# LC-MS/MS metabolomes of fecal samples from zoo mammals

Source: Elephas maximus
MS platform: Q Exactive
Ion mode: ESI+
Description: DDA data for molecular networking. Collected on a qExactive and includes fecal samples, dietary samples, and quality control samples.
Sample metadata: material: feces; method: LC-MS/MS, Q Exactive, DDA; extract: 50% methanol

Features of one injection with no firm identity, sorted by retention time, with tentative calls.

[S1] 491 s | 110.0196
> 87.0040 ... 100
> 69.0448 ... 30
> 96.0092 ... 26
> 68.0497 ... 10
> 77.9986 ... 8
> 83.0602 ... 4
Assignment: Reads as magnesium adduct ion (MgC2H4N3O+). This scan alone may not settle the call.

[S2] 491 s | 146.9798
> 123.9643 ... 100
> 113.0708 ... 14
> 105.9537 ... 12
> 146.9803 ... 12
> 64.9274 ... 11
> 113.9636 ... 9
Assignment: Likely inorganic or metal-containing ion.

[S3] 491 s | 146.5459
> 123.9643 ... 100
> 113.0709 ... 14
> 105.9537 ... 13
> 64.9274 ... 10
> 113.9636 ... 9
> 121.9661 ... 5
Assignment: Likely inorganic or metal-containing ion.

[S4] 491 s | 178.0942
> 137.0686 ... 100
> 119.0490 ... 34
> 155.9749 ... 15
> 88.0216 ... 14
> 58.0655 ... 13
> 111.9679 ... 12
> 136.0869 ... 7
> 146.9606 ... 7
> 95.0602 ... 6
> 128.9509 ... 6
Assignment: By mass alone: 136.0869 C7H10N3+, 95.0602 C5H7N2+, 58.0655 C3H8N+. No confident formula. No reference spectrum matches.

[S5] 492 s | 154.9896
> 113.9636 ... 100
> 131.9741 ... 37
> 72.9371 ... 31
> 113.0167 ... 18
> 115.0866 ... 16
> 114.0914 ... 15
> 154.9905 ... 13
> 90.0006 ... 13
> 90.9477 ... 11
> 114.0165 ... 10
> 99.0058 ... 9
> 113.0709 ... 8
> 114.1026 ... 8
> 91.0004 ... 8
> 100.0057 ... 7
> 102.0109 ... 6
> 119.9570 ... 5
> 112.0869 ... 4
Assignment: Reads as iron adduct ion (FeC4H7N2O+).

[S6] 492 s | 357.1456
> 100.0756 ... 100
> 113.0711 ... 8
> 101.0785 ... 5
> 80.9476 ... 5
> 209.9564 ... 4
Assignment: By mass alone: 113.0711 C5H9N2O+, 100.0756 C5H10NO+. No confident formula. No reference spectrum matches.

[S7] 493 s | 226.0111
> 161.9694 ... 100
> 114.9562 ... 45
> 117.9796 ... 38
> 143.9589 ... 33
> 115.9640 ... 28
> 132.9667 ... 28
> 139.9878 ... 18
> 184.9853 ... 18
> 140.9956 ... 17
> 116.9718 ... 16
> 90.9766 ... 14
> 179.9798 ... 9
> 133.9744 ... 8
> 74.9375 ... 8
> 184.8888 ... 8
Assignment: Likely inorganic or metal-containing ion.

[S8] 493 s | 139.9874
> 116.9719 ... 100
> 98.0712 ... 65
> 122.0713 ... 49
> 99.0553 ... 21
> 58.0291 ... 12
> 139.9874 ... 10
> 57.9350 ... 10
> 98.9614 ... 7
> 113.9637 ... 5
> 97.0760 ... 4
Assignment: Likely inorganic or metal-containing ion. This scan alone may not settle the call.

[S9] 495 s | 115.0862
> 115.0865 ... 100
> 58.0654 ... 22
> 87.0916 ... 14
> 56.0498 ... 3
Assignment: [M+H]+ of C5H10N2O; best candidate, uncertain: 1,3-Dimethyl-2-imidazolidinone, CN1CCN(C)C1=O.
Peaks:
115.0865 C5H11N2O+ precursor
87.0916 C4H11N2+ (loss of CO)
58.0654 C3H8N+ (loss of C2H3NO)
56.0498 C3H6N+ (loss of C2H5NO)
Ranked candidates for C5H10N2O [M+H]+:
0.68 1,3-Dimethyl-2-imidazolidinone, CN1CCN(C)C1=O
0.07 1-methylpiperazin-2-one, CN1CCNCC1=O
0.25 not listed

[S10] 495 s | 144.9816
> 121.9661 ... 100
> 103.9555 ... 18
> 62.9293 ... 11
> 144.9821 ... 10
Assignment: Likely inorganic or metal-containing ion.

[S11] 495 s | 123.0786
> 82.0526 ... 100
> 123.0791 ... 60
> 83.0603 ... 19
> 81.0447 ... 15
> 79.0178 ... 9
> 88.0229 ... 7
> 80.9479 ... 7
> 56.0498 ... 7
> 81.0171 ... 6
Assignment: By mass alone: 83.0603 C4H7N2+, 81.0447 C4H5N2+, 79.0178 C5H3O+, 56.0498 C3H6N+. No confident formula. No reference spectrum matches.

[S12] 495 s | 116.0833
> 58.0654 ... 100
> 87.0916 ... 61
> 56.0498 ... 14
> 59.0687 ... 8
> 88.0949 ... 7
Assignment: By mass alone: 58.0654 C3H8N+, 56.0498 C3H6N+. No confident formula. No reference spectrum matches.

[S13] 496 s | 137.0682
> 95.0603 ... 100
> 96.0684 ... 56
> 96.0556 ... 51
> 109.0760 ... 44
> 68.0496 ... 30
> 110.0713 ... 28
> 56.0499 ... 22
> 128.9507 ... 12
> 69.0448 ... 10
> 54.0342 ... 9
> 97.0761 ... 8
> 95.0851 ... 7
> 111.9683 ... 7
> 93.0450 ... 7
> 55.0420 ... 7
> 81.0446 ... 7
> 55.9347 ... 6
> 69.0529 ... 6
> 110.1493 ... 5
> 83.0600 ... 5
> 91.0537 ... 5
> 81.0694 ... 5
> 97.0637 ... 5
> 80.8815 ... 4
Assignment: By mass alone: 97.0761 C5H9N2+, 96.0556 C4H6N3+, 95.0603 C5H7N2+, 93.0450 C5H5N2+, 83.0600 C4H7N2+, 81.0446 C4H5N2+, 69.0448 C3H5N2+, 68.0496 C4H6N+, 56.0499 C3H6N+, 54.0342 C3H4N+. No confident formula. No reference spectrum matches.

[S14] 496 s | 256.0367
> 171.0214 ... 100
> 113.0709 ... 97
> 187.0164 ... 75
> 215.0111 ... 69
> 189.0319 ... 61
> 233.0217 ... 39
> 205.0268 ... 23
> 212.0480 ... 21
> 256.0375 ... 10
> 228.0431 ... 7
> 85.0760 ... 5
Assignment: Neutral losses: CO2 to 212.0480. By mass alone: 113.0709 C5H9N2O+. No confident formula. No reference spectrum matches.

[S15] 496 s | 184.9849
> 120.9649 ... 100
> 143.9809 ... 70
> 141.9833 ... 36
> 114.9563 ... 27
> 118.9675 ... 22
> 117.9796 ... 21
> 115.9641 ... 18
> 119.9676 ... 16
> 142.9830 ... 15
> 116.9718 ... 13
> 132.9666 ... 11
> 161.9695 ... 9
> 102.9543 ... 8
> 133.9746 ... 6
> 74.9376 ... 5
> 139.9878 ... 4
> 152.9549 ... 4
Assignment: Likely inorganic or metal-containing ion.

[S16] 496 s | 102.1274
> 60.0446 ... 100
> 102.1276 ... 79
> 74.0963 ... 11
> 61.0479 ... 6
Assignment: Ion formula C6H16N+; adduct and structure open. Much of the strong signal is not assigned to this ion.
